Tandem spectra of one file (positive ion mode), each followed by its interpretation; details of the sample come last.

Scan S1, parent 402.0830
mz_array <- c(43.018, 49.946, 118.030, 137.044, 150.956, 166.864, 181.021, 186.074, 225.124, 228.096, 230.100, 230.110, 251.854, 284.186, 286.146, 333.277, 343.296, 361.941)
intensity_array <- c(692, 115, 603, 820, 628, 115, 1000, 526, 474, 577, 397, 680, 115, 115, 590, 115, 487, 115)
The ion is C12H20NO14+. This ion alone may not settle the call. Elutes at 138 s. Energy setting: 20.

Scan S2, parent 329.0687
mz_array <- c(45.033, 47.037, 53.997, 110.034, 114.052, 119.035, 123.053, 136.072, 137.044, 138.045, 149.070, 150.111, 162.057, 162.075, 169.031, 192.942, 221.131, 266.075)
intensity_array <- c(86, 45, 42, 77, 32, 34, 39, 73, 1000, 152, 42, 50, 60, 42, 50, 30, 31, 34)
Fragments with one fitting formula: 45.033 C2H5O+. Candidate ion formulas, none certain: C9H14N4NaO8+, score 0.29. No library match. Elutes at 139 s. Energy setting: 20.

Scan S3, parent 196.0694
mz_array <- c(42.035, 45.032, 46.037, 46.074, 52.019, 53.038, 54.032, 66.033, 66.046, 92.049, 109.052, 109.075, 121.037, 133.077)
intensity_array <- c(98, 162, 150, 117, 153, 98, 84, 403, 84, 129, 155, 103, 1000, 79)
Likely formula C8H9N3O3 ([M+H]+, ion C8H10N3O3+). A better scan would help confirm this. Elutes at 139 s. Energy setting: 20.
Peak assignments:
- 42.035 C2H4N+
- 45.032 C2H5O+
- 52.019 C3H2N+
- 53.038 C4H5+
- 54.032 C3H4N+
- 66.033 C4H4N+
- 92.049 C6H6N+
- 109.075 C6H9N2+ (C2HNO3 lost)
- 121.037 C6H5N2O+ (C2H5NO2 lost)
Ranked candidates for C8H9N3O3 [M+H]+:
- O=C(O)CNC(=O)C=Cc1cnc[nH]1 (in silico): 0.12
- not listed: 0.88

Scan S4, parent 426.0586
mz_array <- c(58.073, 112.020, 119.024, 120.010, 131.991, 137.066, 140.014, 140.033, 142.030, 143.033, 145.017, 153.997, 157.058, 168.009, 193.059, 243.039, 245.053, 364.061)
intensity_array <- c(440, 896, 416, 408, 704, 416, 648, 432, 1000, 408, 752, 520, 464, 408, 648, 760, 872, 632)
Candidate ion formulas, none certain: C16H16N3O9S+, score 0.22. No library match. Elutes at 139 s. Energy setting: 20.

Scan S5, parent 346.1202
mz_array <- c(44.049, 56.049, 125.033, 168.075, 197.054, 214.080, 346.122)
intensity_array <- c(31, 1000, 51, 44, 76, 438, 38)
[M+H]+ of C13H19N3O8; best candidate, uncertain: 3-(3-amino-3-carboxypropyl)uridine, NC(CCn1c(=O)ccn(C2OC(CO)C(O)C2O)c1=O)C(=O)O. Likely class: Pyrimidine nucleosides. Elutes at 140 s. Energy setting: 20.
Peak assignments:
- 56.049 C3H6N+
- 125.033 C5H5N2O2+
- 168.075 C7H10N3O2+
- 197.054 C8H9N2O4+
- 214.080 C8H12N3O4+
- 346.122 precursor
Ranked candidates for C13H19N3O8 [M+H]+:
- 3-(3-amino-3-carboxypropyl)uridine, NC(CCn1c(=O)ccn(C2OC(CO)C(O)C2O)c1=O)C(=O)O: 0.68
- NC(CC(=O)O)Cn1c(=O)ccn(C2OC(CO)C(O)C2O)c1=O: 0.03
- not listed: 0.29

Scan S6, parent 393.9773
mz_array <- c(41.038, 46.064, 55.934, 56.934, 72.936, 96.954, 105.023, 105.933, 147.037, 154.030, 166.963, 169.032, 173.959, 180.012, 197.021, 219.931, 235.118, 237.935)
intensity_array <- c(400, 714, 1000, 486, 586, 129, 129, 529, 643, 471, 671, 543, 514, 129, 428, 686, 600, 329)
Fragments with one fitting formula: 46.064 C2H8N+, 41.038 C3H5+. No confident formula. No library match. Elutes at 140 s. Energy setting: 20.

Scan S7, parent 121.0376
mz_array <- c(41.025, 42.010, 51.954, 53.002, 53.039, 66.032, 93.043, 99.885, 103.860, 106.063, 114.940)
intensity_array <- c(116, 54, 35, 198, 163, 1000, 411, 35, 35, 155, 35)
Ion formula probably C6H5N2O+. A better scan would help confirm this. Elutes at 140 s. Energy setting: 20.
Peak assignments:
- 53.002 C3HO+ (C3H4N2 lost)
- 53.039 C4H5+ (C2N2O lost)
- 66.032 C4H4N+ (C2HNO lost)
- 93.043 C5H5N2+ (CO lost)

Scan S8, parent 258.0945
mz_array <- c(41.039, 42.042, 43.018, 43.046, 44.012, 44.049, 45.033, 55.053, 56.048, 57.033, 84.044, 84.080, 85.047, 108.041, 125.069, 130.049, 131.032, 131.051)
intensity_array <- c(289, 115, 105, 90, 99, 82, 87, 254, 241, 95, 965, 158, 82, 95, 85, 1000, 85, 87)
Ion formula probably C11H16NO6+. Likely class: Carboxylic acids and derivatives. Elutes at 141 s. Energy setting: 20.
Peak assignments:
- 41.039 C3H5+
- 43.018 C2H3O+
- 44.012 CH2NO+
- 44.049 C2H6N+
- 45.033 C2H5O+
- 55.053 C4H7+
- 56.048 C3H6N+
- 57.033 C3H5O+
- 84.044 C4H6NO+
- 84.080 C5H10N+
- 130.049 C5H8NO3+
- 131.032 C5H7O4+

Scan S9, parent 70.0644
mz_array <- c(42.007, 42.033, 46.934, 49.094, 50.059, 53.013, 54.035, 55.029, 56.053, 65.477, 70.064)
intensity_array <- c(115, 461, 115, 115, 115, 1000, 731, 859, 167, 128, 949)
The ion is C4H8N+. A better scan would help confirm this. Elutes at 141 s. Energy setting: 20.

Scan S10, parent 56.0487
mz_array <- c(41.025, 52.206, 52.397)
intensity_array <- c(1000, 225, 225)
Ion formula probably C3H6N+. May be an in-source fragment. Elutes at 142 s. Energy setting: 20.

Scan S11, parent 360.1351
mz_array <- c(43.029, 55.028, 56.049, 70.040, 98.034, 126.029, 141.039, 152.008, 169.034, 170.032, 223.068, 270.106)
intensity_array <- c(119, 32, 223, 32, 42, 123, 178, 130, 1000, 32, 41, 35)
Fragments with one fitting formula: 56.049 C3H6N+. Candidate ion formulas, none certain: C14H22N3O8+, score 0.08. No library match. Elutes at 142 s. Energy setting: 20.

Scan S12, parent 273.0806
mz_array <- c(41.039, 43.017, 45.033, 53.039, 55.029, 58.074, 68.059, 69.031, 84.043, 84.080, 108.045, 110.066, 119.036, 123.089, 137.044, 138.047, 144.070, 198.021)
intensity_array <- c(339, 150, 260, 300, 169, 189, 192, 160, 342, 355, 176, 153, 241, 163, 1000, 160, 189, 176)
Possibly a dimer of the ion at 137.044. Fragments with one fitting formula: 84.080 C5H10N+, 55.029 C2H3N2+, 45.033 C2H5O+, 43.017 C2H3O+, 41.039 C3H5+. Commonly read as 84.080 (lysine or pipecolate immonium), though other structures fit. No confident formula. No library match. Elutes at 142 s. Energy setting: 20.

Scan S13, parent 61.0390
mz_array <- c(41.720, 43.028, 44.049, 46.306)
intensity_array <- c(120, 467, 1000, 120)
Ion formula probably CH5N2O+. Much of the strong signal is not assigned to this ion. Elutes at 143 s. Energy setting: 20.

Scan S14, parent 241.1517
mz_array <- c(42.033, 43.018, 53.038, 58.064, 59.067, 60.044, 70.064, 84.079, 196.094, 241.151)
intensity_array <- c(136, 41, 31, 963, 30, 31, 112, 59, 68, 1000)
Ion formula probably C12H21N2O3+. Elutes at 144 s. Energy setting: 20.
Peak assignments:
- 42.033 C2H4N+
- 43.018 C2H3O+
- 58.064 C3H8N+
- 70.064 C4H8N+
- 84.079 C5H10N+
- 196.094 C10H14NO3+ (C2H7N lost)
- 241.151 precursor

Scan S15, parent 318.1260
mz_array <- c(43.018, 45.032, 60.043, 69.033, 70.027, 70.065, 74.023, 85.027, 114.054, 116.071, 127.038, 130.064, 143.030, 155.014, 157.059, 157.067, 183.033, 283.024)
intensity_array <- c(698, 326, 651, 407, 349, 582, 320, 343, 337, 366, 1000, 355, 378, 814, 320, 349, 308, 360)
Fragments with one fitting formula: 116.071 C5H10NO2+, 74.023 C2H4NO2+, 70.065 C4H8N+, 70.027 C3H4NO+, 60.043 C2H6NO+, 45.032 C2H5O+, 43.018 C2H3O+. Commonly read as 70.065 (proline immonium), though other structures fit. No confident formula. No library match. Elutes at 146 s. Energy setting: 20.

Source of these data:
Species: Homo sapiens
Instrument: Bruker TIMS tof MS
Sample: extract: FASP filtrate; material: urine; sample source: Urine; chromatography: Reversed phase; Bruker Intensity Solo 1.8 C18-2 (2.1 × 100 mm 1.8 μm 90 Å); factor: Metabolite peak Area
Title: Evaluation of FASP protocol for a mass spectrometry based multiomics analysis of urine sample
